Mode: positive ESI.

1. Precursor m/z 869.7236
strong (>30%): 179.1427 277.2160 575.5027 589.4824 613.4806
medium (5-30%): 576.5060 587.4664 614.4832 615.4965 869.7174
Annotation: Ion formula probably C55H97O7+.
Peaks: m/z 179.1427 C12H19O+ | m/z 277.2160 C18H29O2+ | m/z 575.5027 C37H67O4+ | m/z 587.4664 C37H63O5+ | m/z 589.4824 C37H65O5+ | m/z 613.4806 C39H65O5+ | m/z 615.4965 C39H67O5+ | m/z 869.7174 precursor

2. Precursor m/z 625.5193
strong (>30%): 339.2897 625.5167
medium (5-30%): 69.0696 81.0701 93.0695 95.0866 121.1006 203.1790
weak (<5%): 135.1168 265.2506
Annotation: Likely formula C41H70O5 ([M+H-H2O]+, ion C41H69O4+). Class: Glycerolipids. Confidence 0.89.
Peaks: m/z 69.0696 C5H9+ | m/z 81.0701 C6H9+ | m/z 93.0695 C7H9+ | m/z 121.1006 C9H13+ | m/z 135.1168 C10H15+ | m/z 203.1790 C15H23+ | m/z 339.2897 C21H39O3+ | m/z 625.5167 precursor

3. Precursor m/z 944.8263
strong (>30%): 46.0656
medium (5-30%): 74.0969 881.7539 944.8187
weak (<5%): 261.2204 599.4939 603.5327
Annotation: By mass alone: 74.0969 C4H12N+, 46.0656 C2H8N+.

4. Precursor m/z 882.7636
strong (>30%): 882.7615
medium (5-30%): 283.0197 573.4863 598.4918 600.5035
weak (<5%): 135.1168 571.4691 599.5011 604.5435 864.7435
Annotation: Ion formula probably C57H101O6+. The selected precursor is its M+1 isotope peak.

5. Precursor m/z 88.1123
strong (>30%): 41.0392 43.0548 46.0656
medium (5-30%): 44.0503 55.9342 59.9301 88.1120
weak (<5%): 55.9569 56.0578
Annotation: Likely formula C5H13N ([M+H]+, ion C5H14N+). Class: Organonitrogen compounds. Confidence 0.89.
Ranked candidates for C5H13N [M+H]+: 16% N-ethylpropan-1-amine, CCCNCC | 8% N,N-dimethylpropan-1-amine, CCCN(C)C | 4% N-ethylpropan-2-amine, CCNC(C)C | 3% methanidyl-methyl-propan-2-ylazanium, [CH2-][NH+](C)C(C)C | 69% something else
Peaks: m/z 41.0392 C3H5+ (C2H9N lost) | m/z 43.0548 C3H7+ (C2H7N lost) | m/z 44.0503 C2H6N+ (C3H8 lost) | m/z 46.0656 C2H8N+ (C3H6 lost) | m/z 88.1120 precursor

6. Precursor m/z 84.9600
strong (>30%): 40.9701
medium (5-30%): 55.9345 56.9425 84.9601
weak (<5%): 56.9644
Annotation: Likely inorganic or metal-containing ion. Confidence 0.80.

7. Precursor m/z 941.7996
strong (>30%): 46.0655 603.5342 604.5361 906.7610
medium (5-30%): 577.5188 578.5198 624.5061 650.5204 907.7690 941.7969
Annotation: Neutral losses: H2O + NH3 to 906.7610. By mass alone: 46.0655 C2H8N+.

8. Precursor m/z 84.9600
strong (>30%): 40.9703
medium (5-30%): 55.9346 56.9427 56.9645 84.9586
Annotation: Likely inorganic or metal-containing ion. Confidence 0.80.

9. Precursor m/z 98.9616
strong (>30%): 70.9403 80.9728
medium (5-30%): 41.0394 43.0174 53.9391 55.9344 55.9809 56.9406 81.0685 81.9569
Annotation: Likely inorganic or metal-containing ion. Confidence 0.80.

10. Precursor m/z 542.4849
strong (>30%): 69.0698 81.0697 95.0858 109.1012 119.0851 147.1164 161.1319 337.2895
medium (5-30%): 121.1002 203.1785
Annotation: By mass alone: 161.1319 C12H17+, 147.1164 C11H15+, 119.0851 C9H11+, 109.1012 C8H13+, 95.0858 C7H11+, 81.0697 C6H9+, 69.0698 C5H9+.

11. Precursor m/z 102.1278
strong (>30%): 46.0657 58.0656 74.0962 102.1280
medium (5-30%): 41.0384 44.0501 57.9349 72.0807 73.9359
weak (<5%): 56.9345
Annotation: Likely Triethylamine, CCN(CC)CC (C6H15N, [M+H]+). Confidence 0.80.
Ranked candidates for C6H15N [M+H]+: 80% Triethylamine, CCN(CC)CC | 20% something else
Peaks: m/z 41.0384 C3H5+ (C3H11N lost) | m/z 44.0501 C2H6N+ (C4H10 lost) | m/z 46.0657 C2H8N+ (C4H8 lost) | m/z 58.0656 C3H8N+ (C3H8 lost) | m/z 72.0807 C4H10N+ (C2H6 lost) | m/z 74.0962 C4H12N+ (C2H4 lost) | m/z 102.1280 precursor

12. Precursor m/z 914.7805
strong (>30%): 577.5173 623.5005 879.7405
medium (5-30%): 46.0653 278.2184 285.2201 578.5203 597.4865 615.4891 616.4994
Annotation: Ion formula probably C57H104NO7+. Confidence 0.65.
Peaks: m/z 285.2201 C20H29O+ | m/z 577.5173 C37H69O4+ | m/z 597.4865 C39H65O4+ | m/z 879.7405 C57H99O6+ (H2O + NH3 lost)

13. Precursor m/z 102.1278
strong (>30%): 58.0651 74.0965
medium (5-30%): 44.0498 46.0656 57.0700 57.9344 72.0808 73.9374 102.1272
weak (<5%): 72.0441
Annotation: Likely Triethylamine, CCN(CC)CC (C6H15N, [M+H]+). Class: Organonitrogen compounds. Confidence 0.80.
Ranked candidates for C6H15N [M+H]+: 80% Triethylamine, CCN(CC)CC | 20% something else
Peaks: m/z 44.0498 C2H6N+ (C4H10 lost) | m/z 46.0656 C2H8N+ (C4H8 lost) | m/z 57.0700 C4H9+ (C2H7N lost) | m/z 58.0651 C3H8N+ (C3H8 lost) | m/z 72.0808 C4H10N+ (C2H6 lost) | m/z 74.0965 C4H12N+ (C2H4 lost) | m/z 102.1272 precursor

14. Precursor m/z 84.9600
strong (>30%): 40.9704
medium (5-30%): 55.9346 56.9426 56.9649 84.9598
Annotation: Likely inorganic or metal-containing ion. Confidence 0.80.

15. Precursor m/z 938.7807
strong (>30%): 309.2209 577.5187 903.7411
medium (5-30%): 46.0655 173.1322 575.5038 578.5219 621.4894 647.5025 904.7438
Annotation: Neutral losses: H2O + NH3 to 903.7411. By mass alone: 173.1322 C13H17+, 46.0655 C2H8N+.

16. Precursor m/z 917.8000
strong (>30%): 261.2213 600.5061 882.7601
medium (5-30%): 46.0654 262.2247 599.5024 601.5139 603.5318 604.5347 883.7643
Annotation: Neutral losses: H2O + NH3 to 882.7601. By mass alone: 46.0654 C2H8N+.

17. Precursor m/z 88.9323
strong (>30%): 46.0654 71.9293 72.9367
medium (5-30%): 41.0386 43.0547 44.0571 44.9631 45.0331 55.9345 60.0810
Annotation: Reads as iron adduct ion (FeHO2+). Confidence 0.97.

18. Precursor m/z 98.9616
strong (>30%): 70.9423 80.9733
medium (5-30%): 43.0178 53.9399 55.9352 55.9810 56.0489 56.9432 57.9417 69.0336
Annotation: Likely inorganic or metal-containing ion. Confidence 0.80.

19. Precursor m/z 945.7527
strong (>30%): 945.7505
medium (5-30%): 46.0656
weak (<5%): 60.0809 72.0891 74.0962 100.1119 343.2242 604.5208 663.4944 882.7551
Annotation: By mass alone: 100.1119 C6H14N+, 74.0962 C4H12N+, 60.0809 C3H10N+, 46.0656 C2H8N+.

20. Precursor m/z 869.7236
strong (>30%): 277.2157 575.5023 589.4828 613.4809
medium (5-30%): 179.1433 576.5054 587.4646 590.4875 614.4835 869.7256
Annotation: Ion formula probably C55H97O7+.
Peaks: m/z 179.1433 C12H19O+ | m/z 277.2157 C18H29O2+ | m/z 575.5023 C37H67O4+ | m/z 587.4646 C37H63O5+ | m/z 589.4828 C37H65O5+ | m/z 613.4809 C39H65O5+ | m/z 869.7256 precursor

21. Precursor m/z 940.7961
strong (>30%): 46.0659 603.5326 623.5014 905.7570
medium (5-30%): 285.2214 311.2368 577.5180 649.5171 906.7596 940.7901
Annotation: Ion formula probably C59H106NO7+. Confidence 0.59.
Peaks: m/z 285.2214 C20H29O+ | m/z 311.2368 C22H31O+ | m/z 577.5180 C37H69O4+ | m/z 603.5326 C39H71O4+ | m/z 623.5014 C41H67O4+ | m/z 905.7570 C59H101O6+ (H2O + NH3 lost) | m/z 940.7901 precursor

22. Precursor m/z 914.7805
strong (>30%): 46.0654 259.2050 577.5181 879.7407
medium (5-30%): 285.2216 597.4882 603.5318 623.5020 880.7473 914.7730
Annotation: Ion formula probably C57H104NO7+. Confidence 0.65.
Peaks: m/z 259.2050 C18H27O+ | m/z 285.2216 C20H29O+ | m/z 577.5181 C37H69O4+ | m/z 597.4882 C39H65O4+ | m/z 603.5318 C39H71O4+ | m/z 879.7407 C57H99O6+ (H2O + NH3 lost) | m/z 880.7473 C57H100O6+• | m/z 914.7730 precursor

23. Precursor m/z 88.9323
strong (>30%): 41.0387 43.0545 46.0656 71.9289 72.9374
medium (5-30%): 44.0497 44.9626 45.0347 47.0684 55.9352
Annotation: Reads as iron adduct ion (FeHO2+). Confidence 0.97.

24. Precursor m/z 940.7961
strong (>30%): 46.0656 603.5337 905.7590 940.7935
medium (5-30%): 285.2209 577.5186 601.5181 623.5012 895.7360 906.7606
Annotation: Ion formula probably C59H106NO7+. Confidence 0.59.
Peaks: m/z 285.2209 C20H29O+ | m/z 577.5186 C37H69O4+ | m/z 601.5181 C39H69O4+ | m/z 603.5337 C39H71O4+ | m/z 623.5012 C41H67O4+ | m/z 895.7360 C57H99O7+ (C2H7N lost) | m/z 905.7590 C59H101O6+ (H2O + NH3 lost) | m/z 940.7935 precursor

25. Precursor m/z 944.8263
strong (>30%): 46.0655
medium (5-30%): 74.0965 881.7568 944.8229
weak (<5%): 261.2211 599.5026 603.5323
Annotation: By mass alone: 74.0965 C4H12N+, 46.0655 C2H8N+.

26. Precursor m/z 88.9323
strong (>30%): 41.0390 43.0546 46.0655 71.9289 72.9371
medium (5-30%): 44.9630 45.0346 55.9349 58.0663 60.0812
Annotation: Reads as iron adduct ion (FeHO2+). Confidence 0.97.

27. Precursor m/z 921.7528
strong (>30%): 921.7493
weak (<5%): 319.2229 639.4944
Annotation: Ion formula probably C57H102NaO7+.
Peaks: m/z 319.2229 C18H32NaO3+ | m/z 639.4944 C39H68NaO5+ | m/z 921.7493 precursor

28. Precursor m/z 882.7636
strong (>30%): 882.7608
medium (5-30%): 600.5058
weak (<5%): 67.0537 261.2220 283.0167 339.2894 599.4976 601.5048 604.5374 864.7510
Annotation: Neutral losses: H2O to 864.7510. By mass alone: 67.0537 C5H7+.

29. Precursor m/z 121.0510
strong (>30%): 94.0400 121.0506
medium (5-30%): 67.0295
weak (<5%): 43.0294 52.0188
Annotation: Likely Purine, c1ncc2nc[nH]c2n1 (C5H4N4, [M+H]+). Confidence 0.86.
Ranked candidates for C5H4N4 [M+H]+: 86% Purine, c1ncc2nc[nH]c2n1 | 14% something else
Peaks: m/z 52.0188 C3H2N+ (C2H3N3 lost) | m/z 67.0295 C3H3N2+ (C2H2N2 lost) | m/z 94.0400 C4H4N3+ (HCN lost) | m/z 121.0506 precursor

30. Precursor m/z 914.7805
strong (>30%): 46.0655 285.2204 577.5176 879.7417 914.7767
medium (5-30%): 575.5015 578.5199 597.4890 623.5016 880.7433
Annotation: Ion formula probably C57H104NO7+. Confidence 0.65.
Peaks: m/z 285.2204 C20H29O+ | m/z 575.5015 C37H67O4+ | m/z 577.5176 C37H69O4+ | m/z 597.4890 C39H65O4+ | m/z 879.7417 C57H99O6+ (H2O + NH3 lost) | m/z 914.7767 precursor

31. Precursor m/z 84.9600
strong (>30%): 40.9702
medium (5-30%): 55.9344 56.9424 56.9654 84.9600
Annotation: Likely inorganic or metal-containing ion. Confidence 0.80.

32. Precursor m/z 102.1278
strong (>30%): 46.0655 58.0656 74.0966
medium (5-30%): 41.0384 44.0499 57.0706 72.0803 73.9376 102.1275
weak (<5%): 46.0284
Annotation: Likely Triethylamine, CCN(CC)CC (C6H15N, [M+H]+). Class: Organonitrogen compounds. Confidence 0.80.
Ranked candidates for C6H15N [M+H]+: 80% Triethylamine, CCN(CC)CC | 20% something else
Peaks: m/z 41.0384 C3H5+ (C3H11N lost) | m/z 44.0499 C2H6N+ (C4H10 lost) | m/z 46.0655 C2H8N+ (C4H8 lost) | m/z 57.0706 C4H9+ (C2H7N lost) | m/z 58.0656 C3H8N+ (C3H8 lost) | m/z 72.0803 C4H10N+ (C2H6 lost) | m/z 74.0966 C4H12N+ (C2H4 lost) | m/z 102.1275 precursor

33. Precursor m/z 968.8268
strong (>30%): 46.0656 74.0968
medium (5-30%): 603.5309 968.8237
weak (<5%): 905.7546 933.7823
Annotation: By mass alone: 74.0968 C4H12N+, 46.0656 C2H8N+.

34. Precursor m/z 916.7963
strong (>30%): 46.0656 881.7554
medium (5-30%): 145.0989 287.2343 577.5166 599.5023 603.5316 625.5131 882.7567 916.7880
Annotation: Ion formula probably C57H106NO7+. Confidence 0.65.
Peaks: m/z 577.5166 C37H69O4+ | m/z 599.5023 C39H67O4+ | m/z 603.5316 C39H71O4+ | m/z 881.7554 C57H101O6+ (H2O + NH3 lost) | m/z 916.7880 precursor

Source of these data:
Species: Homo sapiens
Instrument: 6545 Q-TOF LC/MS
Dose: 40 uL injection
Data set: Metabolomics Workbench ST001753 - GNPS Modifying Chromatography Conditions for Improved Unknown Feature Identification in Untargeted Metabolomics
